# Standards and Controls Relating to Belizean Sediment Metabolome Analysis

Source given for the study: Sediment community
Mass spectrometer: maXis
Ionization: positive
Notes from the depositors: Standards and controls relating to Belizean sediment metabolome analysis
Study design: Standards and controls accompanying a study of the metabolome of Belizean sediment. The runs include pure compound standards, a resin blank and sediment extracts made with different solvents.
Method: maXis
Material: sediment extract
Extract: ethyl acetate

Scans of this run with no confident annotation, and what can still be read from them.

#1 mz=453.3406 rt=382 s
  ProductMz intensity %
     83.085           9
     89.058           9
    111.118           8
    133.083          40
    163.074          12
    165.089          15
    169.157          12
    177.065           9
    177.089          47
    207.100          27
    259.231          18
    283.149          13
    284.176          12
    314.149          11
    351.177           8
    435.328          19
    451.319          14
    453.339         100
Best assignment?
Ion formula probably C23H49O8+. This scan alone may not settle the call.

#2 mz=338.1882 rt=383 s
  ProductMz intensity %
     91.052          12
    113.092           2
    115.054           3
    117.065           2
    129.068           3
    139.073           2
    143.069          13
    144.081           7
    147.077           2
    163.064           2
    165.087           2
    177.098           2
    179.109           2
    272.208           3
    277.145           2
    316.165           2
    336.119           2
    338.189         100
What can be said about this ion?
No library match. Formula: undetermined. Fragments with one fitting formula: 117.065 C4H9N2O2+, 115.054 C9H7+.

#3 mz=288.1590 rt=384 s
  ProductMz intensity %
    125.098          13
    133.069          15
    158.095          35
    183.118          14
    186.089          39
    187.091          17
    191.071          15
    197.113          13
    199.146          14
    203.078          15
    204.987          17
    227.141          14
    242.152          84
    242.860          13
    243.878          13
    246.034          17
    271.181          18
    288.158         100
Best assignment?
Composition C17H22NO3+; not identified further.

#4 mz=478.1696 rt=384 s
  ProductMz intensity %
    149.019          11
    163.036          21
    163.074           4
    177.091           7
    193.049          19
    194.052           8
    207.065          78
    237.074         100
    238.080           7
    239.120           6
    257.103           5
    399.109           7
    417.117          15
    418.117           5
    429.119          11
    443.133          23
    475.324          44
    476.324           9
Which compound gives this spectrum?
Ion formula probably C23H28NO10+. This scan alone may not settle the call.

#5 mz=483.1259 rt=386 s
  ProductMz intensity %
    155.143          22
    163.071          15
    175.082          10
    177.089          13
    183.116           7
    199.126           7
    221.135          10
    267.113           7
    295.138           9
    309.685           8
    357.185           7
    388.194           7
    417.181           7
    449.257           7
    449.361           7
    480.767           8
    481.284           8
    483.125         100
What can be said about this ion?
Composition C23H24NaO10+; not identified further. Another ion of the same compound would help confirm this.

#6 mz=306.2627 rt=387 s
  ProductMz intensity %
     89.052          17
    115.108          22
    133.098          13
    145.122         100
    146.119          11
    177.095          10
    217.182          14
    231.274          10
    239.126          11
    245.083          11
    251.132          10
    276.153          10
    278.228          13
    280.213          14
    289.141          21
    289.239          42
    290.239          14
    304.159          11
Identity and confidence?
Ion formula probably C16H36NO4+. This scan alone may not settle the call.

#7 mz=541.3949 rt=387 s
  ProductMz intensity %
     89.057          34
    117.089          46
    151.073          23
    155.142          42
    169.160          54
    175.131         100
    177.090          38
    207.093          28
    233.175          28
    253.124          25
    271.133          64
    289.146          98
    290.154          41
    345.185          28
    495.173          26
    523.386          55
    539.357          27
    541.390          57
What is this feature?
Ion formula probably C27H57O10+. This scan alone may not settle the call.

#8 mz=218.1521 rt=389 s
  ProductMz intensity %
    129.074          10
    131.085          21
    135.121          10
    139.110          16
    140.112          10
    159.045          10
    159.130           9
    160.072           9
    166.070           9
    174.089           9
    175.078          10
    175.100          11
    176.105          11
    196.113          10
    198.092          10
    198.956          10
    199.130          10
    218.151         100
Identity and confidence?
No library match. Formula: undetermined. Precursor loses C3H6 to 176.105. Fragments with one fitting formula: 131.085 C10H11+.

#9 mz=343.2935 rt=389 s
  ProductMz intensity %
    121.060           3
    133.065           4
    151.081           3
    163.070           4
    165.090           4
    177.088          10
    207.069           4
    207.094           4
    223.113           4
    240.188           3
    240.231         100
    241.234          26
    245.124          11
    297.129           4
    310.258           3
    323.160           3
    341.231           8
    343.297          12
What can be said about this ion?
Composition C19H39N2O3+; not identified further. This scan alone may not settle the call. Estimated probability 0.92.
Peak assignments: 240.231 C15H30NO+; 343.297 precursor

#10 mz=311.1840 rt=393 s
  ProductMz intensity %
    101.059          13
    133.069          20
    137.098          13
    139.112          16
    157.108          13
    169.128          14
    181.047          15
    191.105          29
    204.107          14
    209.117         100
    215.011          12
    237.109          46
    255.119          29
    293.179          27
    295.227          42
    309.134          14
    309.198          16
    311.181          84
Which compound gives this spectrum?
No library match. Formula: undetermined. Fragments with one fitting formula: 101.059 C5H9O2+.

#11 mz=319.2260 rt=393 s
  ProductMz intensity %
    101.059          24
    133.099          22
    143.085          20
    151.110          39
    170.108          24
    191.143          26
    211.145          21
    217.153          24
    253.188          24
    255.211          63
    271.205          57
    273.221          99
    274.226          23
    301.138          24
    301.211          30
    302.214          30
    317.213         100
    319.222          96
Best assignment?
Likely formula C20H30O3 ([M+H]+, ion C20H31O3+).

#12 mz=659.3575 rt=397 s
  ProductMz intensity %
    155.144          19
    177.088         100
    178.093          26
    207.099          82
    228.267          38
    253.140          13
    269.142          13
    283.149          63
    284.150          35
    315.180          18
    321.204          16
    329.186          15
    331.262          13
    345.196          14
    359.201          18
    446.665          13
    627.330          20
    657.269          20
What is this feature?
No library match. Formula: undetermined. Precursor loses CH4O to 627.330.

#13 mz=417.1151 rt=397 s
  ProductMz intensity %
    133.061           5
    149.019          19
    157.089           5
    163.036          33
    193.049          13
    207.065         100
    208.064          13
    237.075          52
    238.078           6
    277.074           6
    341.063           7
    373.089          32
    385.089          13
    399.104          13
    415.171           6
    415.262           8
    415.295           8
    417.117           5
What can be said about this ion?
Composition C21H21O9+; not identified further. This scan alone may not settle the call.

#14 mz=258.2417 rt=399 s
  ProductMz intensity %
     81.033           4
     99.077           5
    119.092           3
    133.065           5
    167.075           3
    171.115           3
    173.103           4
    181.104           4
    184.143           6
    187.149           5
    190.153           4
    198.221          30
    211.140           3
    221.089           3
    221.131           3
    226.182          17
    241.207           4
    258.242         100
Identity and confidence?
Ion formula probably C15H32NO2+.

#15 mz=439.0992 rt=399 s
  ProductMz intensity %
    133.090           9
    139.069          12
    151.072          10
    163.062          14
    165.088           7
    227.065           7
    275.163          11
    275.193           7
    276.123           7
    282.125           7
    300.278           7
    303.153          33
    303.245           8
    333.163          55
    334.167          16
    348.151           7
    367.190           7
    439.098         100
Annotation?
Ion formula probably C21H20NaO9+. Another ion of the same compound would help confirm this. Some main peaks are unassigned, so the spectrum may be mixed.

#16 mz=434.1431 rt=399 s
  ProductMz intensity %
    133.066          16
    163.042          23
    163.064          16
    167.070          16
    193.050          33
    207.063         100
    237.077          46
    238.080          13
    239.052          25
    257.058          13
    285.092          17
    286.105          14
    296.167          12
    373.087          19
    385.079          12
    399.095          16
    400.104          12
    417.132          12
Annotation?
Ion formula probably C21H24NO9+.

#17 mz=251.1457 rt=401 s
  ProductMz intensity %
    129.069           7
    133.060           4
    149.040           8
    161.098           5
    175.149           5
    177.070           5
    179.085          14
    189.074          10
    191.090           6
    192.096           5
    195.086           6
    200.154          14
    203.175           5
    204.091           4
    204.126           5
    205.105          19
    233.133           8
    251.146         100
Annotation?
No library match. Formula: undetermined.

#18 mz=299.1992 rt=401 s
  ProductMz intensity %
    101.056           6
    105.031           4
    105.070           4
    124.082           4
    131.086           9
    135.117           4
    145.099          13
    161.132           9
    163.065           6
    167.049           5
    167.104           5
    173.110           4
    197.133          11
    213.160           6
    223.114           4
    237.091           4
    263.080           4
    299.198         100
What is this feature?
Ion formula probably C20H27O2+.

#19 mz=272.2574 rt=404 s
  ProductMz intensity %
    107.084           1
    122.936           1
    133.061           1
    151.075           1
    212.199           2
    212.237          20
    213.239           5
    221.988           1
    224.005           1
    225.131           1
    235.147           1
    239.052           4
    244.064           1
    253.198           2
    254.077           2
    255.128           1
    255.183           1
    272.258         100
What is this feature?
Composition C16H34NO2+; not identified further.

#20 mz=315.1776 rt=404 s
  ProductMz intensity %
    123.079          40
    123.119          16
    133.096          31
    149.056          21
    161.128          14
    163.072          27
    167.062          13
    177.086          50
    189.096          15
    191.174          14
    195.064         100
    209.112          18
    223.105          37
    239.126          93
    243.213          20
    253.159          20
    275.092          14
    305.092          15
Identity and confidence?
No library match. Formula: undetermined. Fragments with one fitting formula: 133.096 C5H13N2O2+.

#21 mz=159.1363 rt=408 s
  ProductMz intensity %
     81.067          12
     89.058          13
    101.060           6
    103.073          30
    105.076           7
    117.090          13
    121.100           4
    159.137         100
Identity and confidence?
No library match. Formula: undetermined. Precursor loses C3H6 to 117.090, C4H8 to 103.073. Fragments with one fitting formula: 117.090 C6H13O2+.

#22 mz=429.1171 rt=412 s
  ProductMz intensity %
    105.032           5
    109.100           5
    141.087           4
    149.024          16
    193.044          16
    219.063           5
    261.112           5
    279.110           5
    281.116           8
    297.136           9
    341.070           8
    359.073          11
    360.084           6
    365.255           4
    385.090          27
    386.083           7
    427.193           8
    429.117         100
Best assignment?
Composition C22H21O9+; not identified further. This scan alone may not settle the call.

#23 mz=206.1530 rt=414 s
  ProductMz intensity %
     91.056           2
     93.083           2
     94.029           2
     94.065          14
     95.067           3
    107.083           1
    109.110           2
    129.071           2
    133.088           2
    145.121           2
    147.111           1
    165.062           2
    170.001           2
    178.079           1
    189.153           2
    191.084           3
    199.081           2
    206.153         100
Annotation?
Ion formula probably C13H20NO+. This scan alone may not settle the call.

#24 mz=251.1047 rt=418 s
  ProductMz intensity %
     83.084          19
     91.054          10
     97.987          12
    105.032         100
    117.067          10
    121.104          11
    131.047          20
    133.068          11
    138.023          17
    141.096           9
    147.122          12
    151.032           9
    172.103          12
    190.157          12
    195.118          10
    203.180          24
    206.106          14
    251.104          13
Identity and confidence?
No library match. Formula: undetermined. Fragments with one fitting formula: 91.054 C7H7+, 83.084 C6H11+.

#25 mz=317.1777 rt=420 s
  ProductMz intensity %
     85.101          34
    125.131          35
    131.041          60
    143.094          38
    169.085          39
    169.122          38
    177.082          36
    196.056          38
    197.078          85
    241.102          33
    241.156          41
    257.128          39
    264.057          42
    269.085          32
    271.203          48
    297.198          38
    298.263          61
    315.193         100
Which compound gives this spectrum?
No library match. Formula: undetermined. Fragments with one fitting formula: 169.085 C9H13O3+, 85.101 C6H13+.
